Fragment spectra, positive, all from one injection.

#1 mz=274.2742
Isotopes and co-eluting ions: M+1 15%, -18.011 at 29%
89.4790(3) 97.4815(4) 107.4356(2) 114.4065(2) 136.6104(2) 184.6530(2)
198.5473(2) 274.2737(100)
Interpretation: Ion formula probably C16H36NO2+. A better scan would help confirm this. Elutes at 1272 s. CE 25.

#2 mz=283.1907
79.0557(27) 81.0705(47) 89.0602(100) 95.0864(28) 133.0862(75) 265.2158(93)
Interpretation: Ion formula probably C16H27O4+. A better scan would help confirm this. Confidence 0.69. The spectrum may be mixed. Elutes at 1274 s. CE 25.
Fragment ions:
81.0705 C6H9+
95.0864 C7H11+

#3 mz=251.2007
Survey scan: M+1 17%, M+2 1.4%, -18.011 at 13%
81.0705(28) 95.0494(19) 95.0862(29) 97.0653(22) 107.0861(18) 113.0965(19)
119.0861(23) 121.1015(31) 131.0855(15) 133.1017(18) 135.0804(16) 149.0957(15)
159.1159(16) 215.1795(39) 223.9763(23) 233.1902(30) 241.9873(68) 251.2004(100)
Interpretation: Composition C16H27O2+; not identified further. Confidence 0.91. Elutes at 1275 s. CE 25.
Fragment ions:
81.0705 C6H9+
95.0494 C6H7O+
95.0862 C7H11+
97.0653 C6H9O+
107.0861 C8H11+
113.0965 C7H13O+
119.0861 C9H11+
121.1015 C9H13+
131.0855 C10H11+
133.1017 C10H13+
135.0804 C9H11O+
215.1795 C16H23+
233.1902 C16H25O+
251.2004 C16H27O2+ precursor

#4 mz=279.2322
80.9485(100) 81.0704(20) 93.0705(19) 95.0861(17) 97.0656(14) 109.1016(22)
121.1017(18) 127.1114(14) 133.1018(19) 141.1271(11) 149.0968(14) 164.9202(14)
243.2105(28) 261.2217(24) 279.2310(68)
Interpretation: By mass alone: 149.0968 C10H13O+, 133.1018 C10H13+, 121.1017 C9H13+, 109.1016 C8H13+, 97.0656 C6H9O+, 95.0861 C7H11+, 93.0705 C7H9+, 81.0704 C6H9+. No confident formula. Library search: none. The spectrum may be mixed. Elutes at 1275 s. CE 25.

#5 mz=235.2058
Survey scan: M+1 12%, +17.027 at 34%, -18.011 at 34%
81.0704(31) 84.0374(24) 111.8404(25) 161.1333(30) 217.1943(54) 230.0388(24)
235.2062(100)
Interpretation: Composition C16H27O+; not identified further. A better scan would help confirm this. Elutes at 1276 s. CE 25.

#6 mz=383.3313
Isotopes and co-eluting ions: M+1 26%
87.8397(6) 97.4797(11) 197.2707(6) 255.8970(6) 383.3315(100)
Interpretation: Ion formula probably C27H43O+. A better scan would help confirm this. Elutes at 1278 s. CE 25.

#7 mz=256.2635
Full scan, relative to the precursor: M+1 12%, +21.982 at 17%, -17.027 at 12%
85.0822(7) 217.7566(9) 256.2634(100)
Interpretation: Ion formula probably C16H34NO+. Another ion of the same compound would help confirm this. Elutes at 1279 s. CE 25.

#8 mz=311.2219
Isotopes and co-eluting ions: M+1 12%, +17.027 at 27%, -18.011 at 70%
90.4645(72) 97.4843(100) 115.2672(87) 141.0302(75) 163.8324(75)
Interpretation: Ion formula probably C18H31O4+. A better scan would help confirm this. Some main peaks are unassigned, so the spectrum may be mixed. Elutes at 1279 s. CE 25.

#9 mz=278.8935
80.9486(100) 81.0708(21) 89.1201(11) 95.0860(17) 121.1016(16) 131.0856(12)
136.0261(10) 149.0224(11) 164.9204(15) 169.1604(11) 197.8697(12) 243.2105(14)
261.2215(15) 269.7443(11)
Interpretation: No confident formula. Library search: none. The spectrum may be mixed. Elutes at 1281 s. CE 25.

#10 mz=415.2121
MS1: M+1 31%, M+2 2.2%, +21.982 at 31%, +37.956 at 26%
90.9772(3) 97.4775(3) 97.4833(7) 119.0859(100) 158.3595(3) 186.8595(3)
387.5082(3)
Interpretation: Ion formula probably C24H31O6+. Confidence 0.52. Elutes at 1282 s. CE 25.
Fragment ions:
119.0859 C9H11+
Possible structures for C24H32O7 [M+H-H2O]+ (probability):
Schizandrin, COc1cc2c(c(OC)c1OC)-c1c(cc(OC)c(OC)c1OC)CC(C)(O)C(C)C2 0.30
other 0.70

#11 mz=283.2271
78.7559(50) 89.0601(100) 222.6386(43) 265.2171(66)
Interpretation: Ion C17H31O3+, likely [M+H]+ of C17H30O3; structure open. A better scan would help confirm this. Confidence 0.81. The spectrum may be mixed. Elutes at 1284 s. CE 25.
Fragment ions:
265.2171 C17H29O2+

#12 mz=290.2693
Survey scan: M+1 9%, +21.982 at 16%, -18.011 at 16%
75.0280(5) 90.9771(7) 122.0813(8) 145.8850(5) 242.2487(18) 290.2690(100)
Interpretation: Ion formula probably C16H36NO3+. Confidence 0.72. Elutes at 1285 s. CE 25.
Fragment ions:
122.0813 C4H12NO3+
242.2487 C15H32NO+
290.2690 C16H36NO3+ precursor
Possible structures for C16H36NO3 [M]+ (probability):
dodecyl-hydroxy-bis(2-hydroxyethyl)azanium, CCCCCCCCCCCC[N+](O)(CCO)CCO 0.16
CCCCCCCCCCCC[N+](CO)(CO)CCO (in silico) 0.08
other 0.76

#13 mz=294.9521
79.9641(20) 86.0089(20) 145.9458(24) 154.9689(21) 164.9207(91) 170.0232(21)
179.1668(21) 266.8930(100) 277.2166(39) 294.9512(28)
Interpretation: Likely inorganic or metal-containing ion. A better scan would help confirm this. Confidence 0.78. The spectrum may be mixed. Elutes at 1286 s. CE 25.

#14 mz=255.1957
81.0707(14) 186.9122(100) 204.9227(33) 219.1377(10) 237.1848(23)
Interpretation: Ion formula probably C15H27O3+. Another ion of the same compound would help confirm this. Some main peaks are unassigned, so the spectrum may be mixed. The spectrum may be mixed. Elutes at 1286 s. CE 25.

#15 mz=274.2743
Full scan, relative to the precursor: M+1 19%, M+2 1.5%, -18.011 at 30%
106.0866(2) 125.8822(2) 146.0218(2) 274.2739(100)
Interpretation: Composition C16H36NO2+; not identified further. Elutes at 1286 s. CE 25.

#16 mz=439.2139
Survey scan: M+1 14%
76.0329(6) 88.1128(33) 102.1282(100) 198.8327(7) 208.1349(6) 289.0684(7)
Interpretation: By mass alone: 102.1282 C6H16N+, 88.1128 C5H14N+. No confident formula. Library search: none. Elutes at 1287 s. CE 25.

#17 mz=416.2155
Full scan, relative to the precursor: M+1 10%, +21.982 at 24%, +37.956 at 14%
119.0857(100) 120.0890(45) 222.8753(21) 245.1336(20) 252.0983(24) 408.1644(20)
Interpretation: Ion formula probably C24H31O6+. What was isolated is the M+1 isotope of that ion. Elutes at 1289 s. CE 25.

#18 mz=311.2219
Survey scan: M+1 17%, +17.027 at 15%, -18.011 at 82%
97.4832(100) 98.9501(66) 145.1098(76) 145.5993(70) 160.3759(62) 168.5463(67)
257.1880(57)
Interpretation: Ion formula probably C18H31O4+. A better scan would help confirm this. Some main peaks are unassigned, so the spectrum may be mixed. Elutes at 1289 s. CE 25.

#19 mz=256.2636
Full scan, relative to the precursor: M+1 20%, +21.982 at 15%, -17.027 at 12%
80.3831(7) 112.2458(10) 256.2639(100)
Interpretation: Ion formula probably C16H34NO+. Another ion of the same compound would help confirm this. Elutes at 1290 s. CE 25.

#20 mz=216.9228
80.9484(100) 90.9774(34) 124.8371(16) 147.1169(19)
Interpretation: Likely inorganic or metal-containing ion. Confidence 0.65. The spectrum may be mixed. Elutes at 1290 s. CE 25.

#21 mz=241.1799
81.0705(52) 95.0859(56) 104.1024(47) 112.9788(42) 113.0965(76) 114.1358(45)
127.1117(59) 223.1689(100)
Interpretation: Ion formula probably C14H25O3+. Confidence 0.81. The spectrum may be mixed. Elutes at 1291 s. CE 25.
Fragment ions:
81.0705 C6H9+
95.0859 C7H11+
113.0965 C7H13O+
127.1117 C8H15O+
Possible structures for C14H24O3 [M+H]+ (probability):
8,16,17-trioxadispiro[6.1.69.27]heptadecane, C1CCCC2(CC1)OOC1(CCCCCC1)O2 0.13
CCC12COC(C3CCCCC3)(OC1)OC2C 0.05
other 0.82

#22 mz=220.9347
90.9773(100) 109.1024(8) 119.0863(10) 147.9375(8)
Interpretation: Likely inorganic or metal-containing ion. Confidence 0.65. Elutes at 1293 s. CE 25.

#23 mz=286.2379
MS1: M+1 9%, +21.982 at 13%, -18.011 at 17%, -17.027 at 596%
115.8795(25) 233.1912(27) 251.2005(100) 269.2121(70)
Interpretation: Composition C16H32NO3+; not identified further. A better scan would help confirm this. Elutes at 1293 s. CE 25.

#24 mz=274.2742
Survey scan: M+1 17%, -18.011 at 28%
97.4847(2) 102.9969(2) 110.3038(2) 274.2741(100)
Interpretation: Ion formula probably C16H36NO2+. A better scan would help confirm this. Elutes at 1294 s. CE 25.

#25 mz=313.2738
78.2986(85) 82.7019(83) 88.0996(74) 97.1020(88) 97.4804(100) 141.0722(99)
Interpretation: Ion formula probably C19H37O3+. A better scan would help confirm this. Some main peaks are unassigned, so the spectrum may be mixed. The spectrum may be mixed. Elutes at 1294 s. CE 25.

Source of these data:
Source: Homo sapiens
Mass spectrometer: Thermo Q Exactive Orbitrap
Sample: blank or medium control
Sample metadata: strain: RCC4; medium: DMEM with 10% fetal bovine serum; method: positive ion mode; extract: methanol-chloroform lipid extraction; genotype: control shRNA (shNC); material: renal cancer cells
Project: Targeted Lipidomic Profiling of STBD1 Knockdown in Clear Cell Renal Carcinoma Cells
